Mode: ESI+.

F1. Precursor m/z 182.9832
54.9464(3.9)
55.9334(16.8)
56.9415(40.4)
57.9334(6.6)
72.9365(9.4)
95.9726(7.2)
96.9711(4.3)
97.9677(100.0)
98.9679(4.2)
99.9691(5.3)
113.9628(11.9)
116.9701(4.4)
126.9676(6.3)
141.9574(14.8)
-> Likely inorganic or metal-containing ion. Confidence 0.80. Observed at 15 s.

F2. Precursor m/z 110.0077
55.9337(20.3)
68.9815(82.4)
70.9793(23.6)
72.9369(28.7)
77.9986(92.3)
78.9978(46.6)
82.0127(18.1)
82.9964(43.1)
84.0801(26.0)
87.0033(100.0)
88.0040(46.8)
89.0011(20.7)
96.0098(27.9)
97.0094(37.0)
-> Reads as magnesium adduct ion (MgC3H4NO2+). A better scan would help confirm this. Confidence 0.72. Observed at 21 s.

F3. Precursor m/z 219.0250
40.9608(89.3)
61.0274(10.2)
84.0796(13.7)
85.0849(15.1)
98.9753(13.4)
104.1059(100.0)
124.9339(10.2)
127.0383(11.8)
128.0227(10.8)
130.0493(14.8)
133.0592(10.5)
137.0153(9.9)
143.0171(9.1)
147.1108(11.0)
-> Likely inorganic or metal-containing ion. A better scan would help confirm this. Confidence 0.77. Observed at 26 s.

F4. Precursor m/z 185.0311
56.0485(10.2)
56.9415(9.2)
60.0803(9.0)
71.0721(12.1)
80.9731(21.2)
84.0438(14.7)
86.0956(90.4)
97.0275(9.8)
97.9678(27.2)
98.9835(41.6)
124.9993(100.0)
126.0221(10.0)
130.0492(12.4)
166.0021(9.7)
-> No confident formula. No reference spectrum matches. Observed at 32 s.

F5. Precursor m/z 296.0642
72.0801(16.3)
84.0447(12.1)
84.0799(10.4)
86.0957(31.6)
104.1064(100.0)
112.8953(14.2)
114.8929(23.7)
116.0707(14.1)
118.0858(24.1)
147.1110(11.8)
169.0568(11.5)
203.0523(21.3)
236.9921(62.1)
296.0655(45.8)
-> Losses from the precursor: C3H9N to 236.9921. Fragments with one fitting formula: 147.1110 C6H15N2O2+, 118.0858 C5H12NO2+, 116.0707 C5H10NO2+, 104.1064 C5H14NO+, 86.0957 C5H12N+, 84.0799 C5H10N+, 84.0447 C4H6NO+, 72.0801 C4H10N+. Possible markers: 104.1064 (choline), 86.0957 (leucine or isoleucine immonium). No confident formula. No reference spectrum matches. Observed at 33 s.

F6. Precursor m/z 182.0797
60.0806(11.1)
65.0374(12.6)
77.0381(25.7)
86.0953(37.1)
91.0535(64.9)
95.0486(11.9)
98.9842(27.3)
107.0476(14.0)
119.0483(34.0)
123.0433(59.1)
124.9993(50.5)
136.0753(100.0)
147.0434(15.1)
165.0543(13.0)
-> Tentatively Tyrosine, NC(Cc1ccc(O)cc1)C(=O)O (C9H11NO3, [M+H]+). Confidence 0.57. Observed at 45 s.
Chance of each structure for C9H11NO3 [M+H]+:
  57% Tyrosine, NC(Cc1ccc(O)cc1)C(=O)O
  43% other
Assigned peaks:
  65.0374 C5H5+
  77.0381 C6H5+
  91.0535 C7H7+ (loss of C2H5NO3)
  95.0486 C6H7O+ (loss of C3H5NO2)
  107.0476 C7H7O+ (loss of C2H5NO2)
  119.0483 C8H7O+ (loss of CH5NO2)
  123.0433 C7H7O2+ (loss of C2H5NO)
  136.0753 C8H10NO+ (loss of CH2O2)
  147.0434 C9H7O2+ (loss of H2O + NH3)
  165.0543 C9H9O3+ (loss of NH3)

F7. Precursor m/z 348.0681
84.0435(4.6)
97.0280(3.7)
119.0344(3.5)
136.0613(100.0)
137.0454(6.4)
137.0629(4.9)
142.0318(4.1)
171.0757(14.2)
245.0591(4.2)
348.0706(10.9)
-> [M+H]+ of C10H14N5O7P, probably adenosine 5'-monophosphate, Nc1ncnc2c1ncn2C1OC(COP(=O)(O)O)C(O)C1O. A better scan would help confirm this. Confidence 0.73. Observed at 46 s.
Chance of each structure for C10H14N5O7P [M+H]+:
  73% adenosine 5'-monophosphate, Nc1ncnc2c1ncn2C1OC(COP(=O)(O)O)C(O)C1O
  4% 2'-Adenylic acid, Nc1ncnc2c1ncn2C1OC(CO)C(O)C1OP(=O)(O)O
  3% 3'-AMP, Nc1ncnc2c1ncn2C1OC(CO)C(OP(=O)(O)O)C1O
  3% 7-(5-O-phosphono-ribofuranosyl)-7H-purin-2-amine, N=c1nc2ncn(C3OC(COP(=O)(O)O)C(O)C3O)c2c[nH]1
  17% other
Assigned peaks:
  84.0435 C4H6NO+
  136.0613 C5H6N5+ protonated adenine
  137.0454 C5H5N4O+
  171.0757 C7H11N2O3+
  348.0706 C10H15N5O7P+ (precursor)

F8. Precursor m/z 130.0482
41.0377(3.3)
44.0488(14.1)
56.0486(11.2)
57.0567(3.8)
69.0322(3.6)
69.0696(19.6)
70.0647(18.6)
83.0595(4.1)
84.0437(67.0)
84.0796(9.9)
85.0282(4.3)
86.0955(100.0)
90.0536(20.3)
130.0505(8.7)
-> Composition C5H8NO3+; not identified further. Likely class: Carboxylic acids and derivatives. Confidence 0.99. Observed at 46 s.
Assigned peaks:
  44.0488 C2H6N+ (loss of C3H2O3)
  56.0486 C3H6N+ (loss of C2H2O3)
  84.0437 C4H6NO+ (loss of CH2O2)
  85.0282 C4H5O2+ (loss of CH3NO)
  130.0505 C5H8NO3+ (precursor)

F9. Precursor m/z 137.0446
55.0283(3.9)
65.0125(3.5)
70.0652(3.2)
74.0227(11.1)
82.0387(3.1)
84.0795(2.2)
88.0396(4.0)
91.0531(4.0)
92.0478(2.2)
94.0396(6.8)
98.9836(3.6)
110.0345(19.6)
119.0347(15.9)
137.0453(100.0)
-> [M+H]+ of C5H4N4O, probably Hypoxanthine, Oc1ncnc2nc[nH]c12. Likely class: Imidazopyrimidines. Confidence 0.71. Observed at 46 s.
Chance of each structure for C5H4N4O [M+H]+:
  71% Hypoxanthine, Oc1ncnc2nc[nH]c12
  8% Allopurinol, Oc1ncnc2n[nH]cc12
  5% 3,4-dihydroimidazo[4,5-b]pyrazin-5-one, O=c1cnc2nc[nH]c2[nH]1
  16% other
Assigned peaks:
  55.0283 C2H3N2+ (loss of C3H2N2O)
  65.0125 C3HN2+ (loss of C2H4N2O)
  82.0387 C3H4N3+ (loss of C2HNO)
  94.0396 C4H4N3+ (loss of HNCO)
  110.0345 C4H4N3O+ (loss of HCN)
  119.0347 C5H3N4+ (loss of H2O)
  137.0453 C5H5N4O+ (precursor)

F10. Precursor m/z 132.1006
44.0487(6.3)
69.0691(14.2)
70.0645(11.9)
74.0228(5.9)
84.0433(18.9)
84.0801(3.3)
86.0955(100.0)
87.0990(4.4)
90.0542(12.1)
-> Tentatively Leucine, CC(C)CC(N)C(=O)O or a related isomer (C6H13NO2, [M+H]+). Confidence 0.64. Observed at 48 s.
Chance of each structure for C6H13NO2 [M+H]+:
  64% Leucine, CC(C)CC(N)C(=O)O
  5% Isoleucine, CCC(C)C(N)C(=O)O
  31% other
Assigned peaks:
  44.0487 C2H6N+ (loss of C4H8O2)
  69.0691 C5H9+ (loss of CH5NO2)
  70.0645 C4H8N+ (loss of C2H6O2)
  74.0228 C2H4NO2+ (loss of C4H10)
  84.0433 C4H6NO+ (loss of C2H8O)
  86.0955 C5H12N+ (loss of CH2O2)
  90.0542 C3H8NO2+ (loss of C3H6)

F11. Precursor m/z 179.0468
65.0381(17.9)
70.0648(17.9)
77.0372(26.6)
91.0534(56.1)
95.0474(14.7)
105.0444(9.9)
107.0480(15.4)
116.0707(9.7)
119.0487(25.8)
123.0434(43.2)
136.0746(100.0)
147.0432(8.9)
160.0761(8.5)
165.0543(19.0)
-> Fragments with one fitting formula: 116.0707 C5H10NO2+, 91.0534 C7H7+, 70.0648 C4H8N+, 65.0381 C5H5+. Possible markers: 91.0534 (benzyl or tropylium), 70.0648 (proline immonium). No confident formula. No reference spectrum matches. Observed at 50 s.

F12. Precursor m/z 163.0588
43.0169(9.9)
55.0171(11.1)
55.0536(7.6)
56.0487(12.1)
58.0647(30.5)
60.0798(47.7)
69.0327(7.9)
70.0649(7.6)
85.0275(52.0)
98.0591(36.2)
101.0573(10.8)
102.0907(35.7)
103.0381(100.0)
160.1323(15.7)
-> Composition C6H11O5+; not identified further. Observed at 52 s.

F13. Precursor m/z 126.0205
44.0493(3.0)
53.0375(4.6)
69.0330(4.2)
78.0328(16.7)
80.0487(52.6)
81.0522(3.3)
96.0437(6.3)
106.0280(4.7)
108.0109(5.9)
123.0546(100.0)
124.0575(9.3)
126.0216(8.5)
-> Composition C2H8NO3S+; not identified further. Much of the strong signal is not assigned to this ion. Observed at 53 s.

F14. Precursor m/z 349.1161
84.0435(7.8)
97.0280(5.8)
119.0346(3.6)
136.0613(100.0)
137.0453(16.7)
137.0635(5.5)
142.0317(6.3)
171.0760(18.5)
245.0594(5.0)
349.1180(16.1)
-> Fragments with one fitting formula: 97.0280 C5H5O2+, 84.0435 C4H6NO+. No confident formula. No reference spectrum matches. Observed at 64 s.

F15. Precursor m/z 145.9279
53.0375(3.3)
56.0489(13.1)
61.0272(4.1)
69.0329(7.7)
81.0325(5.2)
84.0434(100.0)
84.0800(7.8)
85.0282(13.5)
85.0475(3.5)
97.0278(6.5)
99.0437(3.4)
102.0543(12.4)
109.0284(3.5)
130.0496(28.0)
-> No confident formula. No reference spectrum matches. Observed at 77 s.

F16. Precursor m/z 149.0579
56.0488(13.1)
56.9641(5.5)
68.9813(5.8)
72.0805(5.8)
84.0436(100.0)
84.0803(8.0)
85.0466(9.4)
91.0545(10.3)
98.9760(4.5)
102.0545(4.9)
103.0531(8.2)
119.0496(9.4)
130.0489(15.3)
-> Fragments with one fitting formula: 103.0531 C8H7+, 84.0803 C5H10N+, 72.0805 C4H10N+, 56.0488 C3H6N+. No confident formula. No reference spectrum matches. Observed at 92 s.

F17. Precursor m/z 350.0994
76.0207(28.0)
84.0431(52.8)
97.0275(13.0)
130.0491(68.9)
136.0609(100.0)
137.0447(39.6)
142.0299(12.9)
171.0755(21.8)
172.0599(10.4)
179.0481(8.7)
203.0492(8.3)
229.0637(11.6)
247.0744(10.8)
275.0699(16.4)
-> Fragments with one fitting formula: 130.0491 C5H8NO3+, 84.0431 C4H6NO+. Possible markers: 84.0431 (glutamate or glutamine fragment). No confident formula. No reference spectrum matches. Observed at 97 s.

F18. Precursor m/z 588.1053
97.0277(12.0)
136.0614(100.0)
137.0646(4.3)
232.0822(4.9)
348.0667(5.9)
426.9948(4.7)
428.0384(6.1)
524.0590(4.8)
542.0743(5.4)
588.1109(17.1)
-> [M+H]+ of C17H27N5O14P2; probably CCOC1OC(COP(=O)(O)OP(=O)(O)OCC2OC(n3cnc4c(N)ncnc43)C(O)C2O)C(O)C1O or a near isomer. Confidence 0.70. Observed at 100 s.
Chance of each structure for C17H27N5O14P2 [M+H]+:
  70% CCOC1OC(COP(=O)(O)OP(=O)(O)OCC2OC(n3cnc4c(N)ncnc43)C(O)C2O)C(O)C1O
  30% other
Assigned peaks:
  97.0277 C5H5O2+
  136.0614 C5H6N5+
  428.0384 C15H16N3O8P2+
  588.1109 C17H28N5O14P2+ (precursor)

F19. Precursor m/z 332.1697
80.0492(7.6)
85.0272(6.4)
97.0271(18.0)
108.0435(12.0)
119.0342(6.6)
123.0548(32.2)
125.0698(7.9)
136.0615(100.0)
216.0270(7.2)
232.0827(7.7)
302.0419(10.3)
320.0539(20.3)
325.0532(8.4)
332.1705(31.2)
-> Fragments with one fitting formula: 85.0272 C4H5O2+, 80.0492 C5H6N+. No confident formula. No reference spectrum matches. Observed at 109 s.

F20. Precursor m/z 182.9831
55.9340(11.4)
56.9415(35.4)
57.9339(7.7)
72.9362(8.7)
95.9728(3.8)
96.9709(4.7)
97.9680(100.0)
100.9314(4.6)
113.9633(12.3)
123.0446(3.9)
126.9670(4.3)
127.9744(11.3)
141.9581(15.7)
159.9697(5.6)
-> Likely inorganic or metal-containing ion. Confidence 0.80. Observed at 126 s.

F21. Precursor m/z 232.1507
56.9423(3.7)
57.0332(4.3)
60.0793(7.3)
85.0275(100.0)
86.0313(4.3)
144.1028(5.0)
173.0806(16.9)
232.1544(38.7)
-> Fragments with one fitting formula: 60.0793 C3H10N+. No confident formula. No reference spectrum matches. Observed at 150 s.

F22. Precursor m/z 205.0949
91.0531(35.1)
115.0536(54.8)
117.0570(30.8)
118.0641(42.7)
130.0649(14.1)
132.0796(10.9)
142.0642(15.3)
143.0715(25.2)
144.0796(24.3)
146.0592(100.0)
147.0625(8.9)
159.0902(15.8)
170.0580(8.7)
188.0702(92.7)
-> [M+H]+ of C11H12N2O2, probably Tryptophan, NC(Cc1c[nH]c2ccccc12)C(=O)O. Confidence 0.84. Observed at 159 s.
Chance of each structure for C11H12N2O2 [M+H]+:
  84% Tryptophan, NC(Cc1c[nH]c2ccccc12)C(=O)O
  16% other
Assigned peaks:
  91.0531 C7H7+
  115.0536 C9H7+ (loss of C2H6N2O2)
  117.0570 C8H7N+•
  118.0641 C8H8N+ from *c1c[nH]c2ccccc12
  130.0649 C9H8N+ indolylmethyl (quinolinium)
  132.0796 C9H10N+ from *Cc1c[nH]c2ccccc12
  142.0642 C10H8N+ (loss of CH5NO2)
  143.0715 C10H9N+•
  144.0796 C10H10N+ (loss of CH3NO2)
  146.0592 C9H8NO+ (loss of C2H5NO)
  159.0902 C10H11N2+ tryptophan immonium
  170.0580 C11H8NO+ (loss of H2O + NH3)
  188.0702 C11H10NO2+ (loss of NH3)

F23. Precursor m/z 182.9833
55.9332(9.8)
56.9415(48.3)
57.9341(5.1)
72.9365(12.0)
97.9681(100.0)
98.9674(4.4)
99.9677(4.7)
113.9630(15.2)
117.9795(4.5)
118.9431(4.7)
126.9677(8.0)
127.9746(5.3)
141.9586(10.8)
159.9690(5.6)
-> Likely inorganic or metal-containing ion. Confidence 0.80. Observed at 165 s.

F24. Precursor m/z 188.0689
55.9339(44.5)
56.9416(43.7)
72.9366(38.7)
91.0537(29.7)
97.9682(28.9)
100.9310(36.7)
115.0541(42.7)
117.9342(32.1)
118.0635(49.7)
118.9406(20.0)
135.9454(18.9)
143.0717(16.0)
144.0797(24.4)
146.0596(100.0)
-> Composition C11H10NO2+; not identified further. Much of the strong signal is not assigned to this ion. Observed at 170 s.

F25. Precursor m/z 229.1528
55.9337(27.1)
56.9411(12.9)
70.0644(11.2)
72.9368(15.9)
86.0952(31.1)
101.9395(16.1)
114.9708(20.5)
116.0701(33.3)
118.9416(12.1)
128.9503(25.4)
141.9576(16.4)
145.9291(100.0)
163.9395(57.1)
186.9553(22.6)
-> Composition C11H21N2O3+; not identified further. A better scan would help confirm this. Much of the strong signal is not assigned to this ion. Observed at 192 s.

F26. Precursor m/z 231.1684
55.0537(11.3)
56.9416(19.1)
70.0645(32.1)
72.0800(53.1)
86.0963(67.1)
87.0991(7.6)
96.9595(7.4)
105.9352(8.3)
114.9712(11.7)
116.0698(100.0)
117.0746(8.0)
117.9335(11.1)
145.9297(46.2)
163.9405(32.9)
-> C11H23N2O3+; most likely C11H22N2O3 as [M+H]+. No structure assigned. Likely class: Carboxylic acids and derivatives. Confidence 0.86. Observed at 207 s.
Assigned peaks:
  55.0537 C4H7+
  70.0645 C4H8N+
  72.0800 C4H10N+
  86.0963 C5H12N+
  116.0698 C5H10NO2+

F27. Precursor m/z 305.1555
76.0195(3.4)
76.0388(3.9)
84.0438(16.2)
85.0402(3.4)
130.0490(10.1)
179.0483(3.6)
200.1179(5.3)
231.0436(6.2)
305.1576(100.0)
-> Reads as magnesium adduct ion (MgC14H26O4Na+). Confidence 0.52. Observed at 221 s.

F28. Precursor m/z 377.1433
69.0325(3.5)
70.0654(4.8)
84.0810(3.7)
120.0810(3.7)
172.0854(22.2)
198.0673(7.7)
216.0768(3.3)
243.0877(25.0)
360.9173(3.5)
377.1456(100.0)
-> [M+H]+ of C17H20N4O6, probably Riboflavin, Cc1cc2nc3c(=O)[nH]c(=O)nc-3n(CC(O)C(O)C(O)CO)c2cc1C. Confidence 0.78. Observed at 238 s.
Chance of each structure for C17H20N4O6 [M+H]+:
  78% Riboflavin, Cc1cc2nc3c(=O)[nH]c(=O)nc-3n(CC(O)C(O)C(O)CO)c2cc1C
  3% Cc1cc2nc3[nH]c(=O)n(CC(O)C(O)C(O)CO)c(=O)c3nc2cc1C
  3% Cc1cccc2c1nc1c(=O)n(C)c(=O)nc-1n2CC(O)C(O)C(O)CO
  16% other
Assigned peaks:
  69.0325 C4H5O+
  70.0654 C4H8N+
  84.0810 C5H10N+
  120.0810 C8H10N+
  172.0854 C10H10N3+
  198.0673 C13H10O2+•
  216.0768 C13H12O3+•
  243.0877 C14H13NO3+•
  377.1456 C17H21N4O6+ (precursor)

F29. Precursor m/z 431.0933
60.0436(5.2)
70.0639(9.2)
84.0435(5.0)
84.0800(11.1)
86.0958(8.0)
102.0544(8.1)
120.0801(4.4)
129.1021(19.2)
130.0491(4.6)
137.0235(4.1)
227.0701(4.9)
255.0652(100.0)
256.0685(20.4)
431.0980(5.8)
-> Fragments with one fitting formula: 129.1021 C6H13N2O+, 102.0544 C4H8NO2+, 86.0958 C5H12N+, 84.0800 C5H10N+, 70.0639 C4H8N+, 60.0436 C2H6NO+. Ranked ion formulas (unconfirmed): C15H20N4O9P+ (96% of fragment height). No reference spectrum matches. Observed at 245 s.

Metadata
Organism: Mus musculus
Instrument: impact II
Material: liver
Method: reversed-phase C18, positive mode, Impact II QTOF
Dataset: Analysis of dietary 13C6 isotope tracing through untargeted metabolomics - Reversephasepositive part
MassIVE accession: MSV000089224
